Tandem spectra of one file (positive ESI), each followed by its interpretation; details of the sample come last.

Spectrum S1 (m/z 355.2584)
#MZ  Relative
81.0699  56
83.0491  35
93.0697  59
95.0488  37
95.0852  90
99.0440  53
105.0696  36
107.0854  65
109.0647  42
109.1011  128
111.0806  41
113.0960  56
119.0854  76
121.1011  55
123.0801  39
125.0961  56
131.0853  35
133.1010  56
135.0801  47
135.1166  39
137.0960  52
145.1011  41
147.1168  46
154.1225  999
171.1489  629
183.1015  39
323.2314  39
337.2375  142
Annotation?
Small ions: 171.1489 C9H19N2O+, 154.1225 C9H16NO+, 137.0960 C9H13O+, 125.0961 C8H13O+, 119.0854 C9H11+, 113.0960 C7H13O+, 109.1011 C8H13+, 107.0854 C8H11+, 99.0440 C5H7O2+, 95.0852 C7H11+, 93.0697 C7H9+, 81.0699 C6H9+. RT 7.5 min.

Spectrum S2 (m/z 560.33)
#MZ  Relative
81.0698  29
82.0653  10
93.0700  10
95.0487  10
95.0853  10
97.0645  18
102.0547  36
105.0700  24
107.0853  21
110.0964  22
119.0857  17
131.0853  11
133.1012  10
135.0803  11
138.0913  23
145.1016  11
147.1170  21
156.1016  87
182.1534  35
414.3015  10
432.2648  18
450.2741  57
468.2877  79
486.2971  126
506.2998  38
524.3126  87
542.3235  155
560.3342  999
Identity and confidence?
Small ions: 156.1016 C8H14NO2+, 147.1170 C11H15+, 138.0913 C8H12NO+, 135.0803 C9H11O+, 131.0853 C10H11+, 119.0857 C9H11+, 110.0964 C7H12N+, 107.0853 C8H11+, 105.0700 C8H9+, 102.0547 C4H8NO2+, 97.0645 C6H9O+, 95.0853 C7H11+, 95.0487 C6H7O+, 93.0700 C7H9+, 82.0653 C5H8N+, 81.0698 C6H9+. RT 7.8 min.

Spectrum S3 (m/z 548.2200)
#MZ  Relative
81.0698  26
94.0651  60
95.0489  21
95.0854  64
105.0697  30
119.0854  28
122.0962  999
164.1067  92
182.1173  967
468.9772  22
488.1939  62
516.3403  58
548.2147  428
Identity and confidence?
Small ions: 164.1067 C10H14NO+, 122.0962 C8H12N+, 95.0854 C7H11+, 94.0651 C6H8N+. RT 7.9 min.

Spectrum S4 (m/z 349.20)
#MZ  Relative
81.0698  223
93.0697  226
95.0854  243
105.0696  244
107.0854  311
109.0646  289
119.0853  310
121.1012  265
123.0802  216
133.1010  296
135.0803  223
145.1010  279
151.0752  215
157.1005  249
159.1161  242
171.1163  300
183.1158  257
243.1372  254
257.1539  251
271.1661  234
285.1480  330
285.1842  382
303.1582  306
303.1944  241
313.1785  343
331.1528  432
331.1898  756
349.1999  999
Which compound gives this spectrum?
Small ions: 171.1163 C13H15+, 159.1161 C12H15+, 157.1005 C12H13+, 135.0803 C9H11O+, 123.0802 C8H11O+, 119.0853 C9H11+, 109.0646 C7H9O+, 107.0854 C8H11+, 105.0696 C8H9+, 95.0854 C7H11+, 93.0697 C7H9+, 81.0698 C6H9+. RT 7.5 min.

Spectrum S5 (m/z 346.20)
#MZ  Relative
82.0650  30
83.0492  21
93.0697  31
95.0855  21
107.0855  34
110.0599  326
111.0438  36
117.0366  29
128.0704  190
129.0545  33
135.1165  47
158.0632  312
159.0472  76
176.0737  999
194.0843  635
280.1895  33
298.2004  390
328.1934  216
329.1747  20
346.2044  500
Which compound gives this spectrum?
Small ions: 128.0704 C6H10NO2+, 110.0599 C6H8NO+. RT 8.0 min.

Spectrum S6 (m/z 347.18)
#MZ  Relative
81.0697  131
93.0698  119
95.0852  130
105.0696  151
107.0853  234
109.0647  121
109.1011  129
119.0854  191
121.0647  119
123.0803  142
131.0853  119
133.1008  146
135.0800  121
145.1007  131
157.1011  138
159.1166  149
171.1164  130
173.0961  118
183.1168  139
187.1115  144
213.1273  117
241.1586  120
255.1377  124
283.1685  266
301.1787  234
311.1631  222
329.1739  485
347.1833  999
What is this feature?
Small ions: 171.1164 C13H15+, 159.1166 C12H15+, 157.1011 C12H13+, 135.0800 C9H11O+, 131.0853 C10H11+, 123.0803 C8H11O+, 121.0647 C8H9O+, 119.0854 C9H11+, 109.1011 C8H13+, 109.0647 C7H9O+, 107.0853 C8H11+, 105.0696 C8H9+, 95.0852 C7H11+, 93.0698 C7H9+, 81.0697 C6H9+. RT 7.6 min.

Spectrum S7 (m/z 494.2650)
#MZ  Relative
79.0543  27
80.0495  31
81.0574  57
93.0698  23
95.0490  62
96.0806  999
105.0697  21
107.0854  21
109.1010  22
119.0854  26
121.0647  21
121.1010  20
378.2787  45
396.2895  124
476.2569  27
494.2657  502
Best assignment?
Small ions: 96.0806 C6H10N+, 95.0490 C6H7O+. RT 7.7 min.

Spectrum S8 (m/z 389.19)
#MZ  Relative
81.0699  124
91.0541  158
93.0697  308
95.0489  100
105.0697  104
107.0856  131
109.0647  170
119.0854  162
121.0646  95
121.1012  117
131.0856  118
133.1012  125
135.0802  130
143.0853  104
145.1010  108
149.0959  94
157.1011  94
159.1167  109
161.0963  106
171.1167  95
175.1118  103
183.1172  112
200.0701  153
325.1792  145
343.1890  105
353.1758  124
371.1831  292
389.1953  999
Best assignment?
Small ions: 171.1167 C13H15+, 159.1167 C12H15+, 157.1011 C12H13+, 149.0959 C10H13O+, 143.0853 C11H11+, 135.0802 C9H11O+, 131.0856 C10H11+, 121.0646 C8H9O+, 119.0854 C9H11+, 109.0647 C7H9O+, 107.0856 C8H11+, 105.0697 C8H9+, 95.0489 C6H7O+, 93.0697 C7H9+, 91.0541 C7H7+, 81.0699 C6H9+. RT 7.7 min.

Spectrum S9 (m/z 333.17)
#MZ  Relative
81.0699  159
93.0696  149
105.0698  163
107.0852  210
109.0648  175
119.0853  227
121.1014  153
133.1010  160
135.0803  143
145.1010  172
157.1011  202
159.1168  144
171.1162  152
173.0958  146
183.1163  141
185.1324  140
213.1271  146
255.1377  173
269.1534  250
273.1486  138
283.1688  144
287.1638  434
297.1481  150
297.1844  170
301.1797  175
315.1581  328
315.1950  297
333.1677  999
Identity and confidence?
Small ions: 171.1162 C13H15+, 159.1168 C12H15+, 157.1011 C12H13+, 135.0803 C9H11O+, 119.0853 C9H11+, 109.0648 C7H9O+, 107.0852 C8H11+, 105.0698 C8H9+, 93.0696 C7H9+, 81.0699 C6H9+. RT 7.9 min.

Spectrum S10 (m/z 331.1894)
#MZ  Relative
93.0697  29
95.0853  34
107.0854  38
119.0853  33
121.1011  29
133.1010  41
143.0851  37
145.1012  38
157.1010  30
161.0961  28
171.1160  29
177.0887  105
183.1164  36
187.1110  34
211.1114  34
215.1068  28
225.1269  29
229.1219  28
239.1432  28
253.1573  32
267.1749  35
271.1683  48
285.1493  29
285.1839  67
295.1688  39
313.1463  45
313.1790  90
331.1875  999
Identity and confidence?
Small ions: 171.1160 C13H15+, 157.1010 C12H13+, 143.0851 C11H11+, 119.0853 C9H11+, 107.0854 C8H11+, 95.0853 C7H11+, 93.0697 C7H9+. RT 7.8 min.

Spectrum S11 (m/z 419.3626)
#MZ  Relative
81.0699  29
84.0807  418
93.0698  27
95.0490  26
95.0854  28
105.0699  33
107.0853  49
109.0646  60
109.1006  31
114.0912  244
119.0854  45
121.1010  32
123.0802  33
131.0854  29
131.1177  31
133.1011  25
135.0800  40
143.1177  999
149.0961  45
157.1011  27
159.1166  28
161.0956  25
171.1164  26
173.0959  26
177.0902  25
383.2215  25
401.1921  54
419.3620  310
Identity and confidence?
Small ions: 143.1177 C7H15N2O+, 114.0912 C6H12NO+, 109.0646 C7H9O+, 84.0807 C5H10N+. RT 7.4 min.

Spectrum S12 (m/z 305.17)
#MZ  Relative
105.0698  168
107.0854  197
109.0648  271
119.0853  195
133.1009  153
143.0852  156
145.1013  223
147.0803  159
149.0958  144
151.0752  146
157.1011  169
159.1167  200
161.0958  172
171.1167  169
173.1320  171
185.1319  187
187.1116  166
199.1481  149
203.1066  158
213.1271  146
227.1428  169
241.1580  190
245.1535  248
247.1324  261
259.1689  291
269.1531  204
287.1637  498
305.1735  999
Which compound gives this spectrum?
Likely calcium adduct ion: CaC13H31NO2S+. RT 8.0 min.

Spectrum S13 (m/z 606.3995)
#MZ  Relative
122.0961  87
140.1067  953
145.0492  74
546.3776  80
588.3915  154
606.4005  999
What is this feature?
Small ions: 145.0492 C6H9O4+, 140.1067 C8H14NO+, 122.0961 C8H12N+. RT 7.9 min.

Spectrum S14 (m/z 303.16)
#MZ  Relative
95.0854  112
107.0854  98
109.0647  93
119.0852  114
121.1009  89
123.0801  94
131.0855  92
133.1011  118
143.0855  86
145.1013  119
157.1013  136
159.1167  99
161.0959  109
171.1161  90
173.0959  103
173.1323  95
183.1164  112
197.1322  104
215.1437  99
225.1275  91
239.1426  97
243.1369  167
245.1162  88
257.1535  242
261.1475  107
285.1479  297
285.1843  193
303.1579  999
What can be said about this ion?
Small ions: 173.1323 C13H17+, 171.1161 C13H15+, 159.1167 C12H15+, 157.1013 C12H13+, 143.0855 C11H11+, 131.0855 C10H11+, 123.0801 C8H11O+, 119.0852 C9H11+, 109.0647 C7H9O+, 107.0854 C8H11+, 95.0854 C7H11+. RT 7.8 min.

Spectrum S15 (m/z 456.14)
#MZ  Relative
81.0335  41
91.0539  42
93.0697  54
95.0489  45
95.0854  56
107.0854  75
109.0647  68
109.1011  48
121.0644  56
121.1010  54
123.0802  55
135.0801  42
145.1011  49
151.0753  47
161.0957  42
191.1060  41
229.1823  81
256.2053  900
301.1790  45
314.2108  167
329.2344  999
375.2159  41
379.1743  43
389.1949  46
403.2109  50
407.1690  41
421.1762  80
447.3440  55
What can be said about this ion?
Small ions: 123.0802 C8H11O+, 121.0644 C8H9O+, 109.0647 C7H9O+, 107.0854 C8H11+, 95.0854 C7H11+, 93.0697 C7H9+. RT 7.4 min.

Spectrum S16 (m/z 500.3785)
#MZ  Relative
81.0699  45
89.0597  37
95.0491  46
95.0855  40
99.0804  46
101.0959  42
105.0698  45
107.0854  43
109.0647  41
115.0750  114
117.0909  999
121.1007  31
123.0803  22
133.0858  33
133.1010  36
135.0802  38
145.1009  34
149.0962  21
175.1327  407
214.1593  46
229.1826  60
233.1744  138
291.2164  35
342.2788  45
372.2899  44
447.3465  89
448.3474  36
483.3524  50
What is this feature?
Small ions: 117.0909 C6H13O2+, 115.0750 C6H11O2+. RT 7.7 min.

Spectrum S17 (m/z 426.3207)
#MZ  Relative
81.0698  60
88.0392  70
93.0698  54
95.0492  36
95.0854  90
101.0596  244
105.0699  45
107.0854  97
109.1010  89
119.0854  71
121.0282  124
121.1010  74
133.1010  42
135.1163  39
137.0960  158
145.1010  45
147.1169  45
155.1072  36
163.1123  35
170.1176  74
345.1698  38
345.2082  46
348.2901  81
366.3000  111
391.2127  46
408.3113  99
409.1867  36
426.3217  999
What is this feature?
Small ions: 170.1176 C9H16NO2+, 147.1169 C11H15+, 137.0960 C9H13O+, 135.1163 C10H15+, 119.0854 C9H11+, 109.1010 C8H13+, 107.0854 C8H11+, 105.0699 C8H9+, 101.0596 C5H9O2+, 95.0854 C7H11+, 95.0492 C6H7O+, 93.0698 C7H9+, 88.0392 C3H6NO2+, 81.0698 C6H9+. RT 7.8 min.

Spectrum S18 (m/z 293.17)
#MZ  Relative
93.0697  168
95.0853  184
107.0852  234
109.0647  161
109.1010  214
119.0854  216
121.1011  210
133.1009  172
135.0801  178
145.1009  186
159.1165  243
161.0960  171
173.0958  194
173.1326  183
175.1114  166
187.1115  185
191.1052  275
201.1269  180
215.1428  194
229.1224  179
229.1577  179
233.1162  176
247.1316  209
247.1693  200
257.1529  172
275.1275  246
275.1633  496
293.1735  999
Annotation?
Small ions: 173.1326 C13H17+, 119.0854 C9H11+, 109.0647 C7H9O+, 95.0853 C7H11+, 93.0697 C7H9+. RT 7.3 min.

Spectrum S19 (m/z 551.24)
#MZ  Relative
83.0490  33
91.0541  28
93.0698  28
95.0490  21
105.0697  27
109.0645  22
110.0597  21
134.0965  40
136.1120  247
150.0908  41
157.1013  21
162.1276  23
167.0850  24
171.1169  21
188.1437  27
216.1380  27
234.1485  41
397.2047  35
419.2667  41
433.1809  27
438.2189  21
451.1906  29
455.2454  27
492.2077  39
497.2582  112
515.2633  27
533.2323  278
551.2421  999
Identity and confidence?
Small ions: 171.1169 C13H15+, 162.1276 C11H16N+, 157.1013 C12H13+, 150.0908 C9H12NO+, 136.1120 C9H14N+, 134.0965 C9H12N+, 110.0597 C6H8NO+, 109.0645 C7H9O+, 105.0697 C8H9+, 95.0490 C6H7O+, 93.0698 C7H9+, 91.0541 C7H7+, 83.0490 C5H7O+. RT 7.6 min.
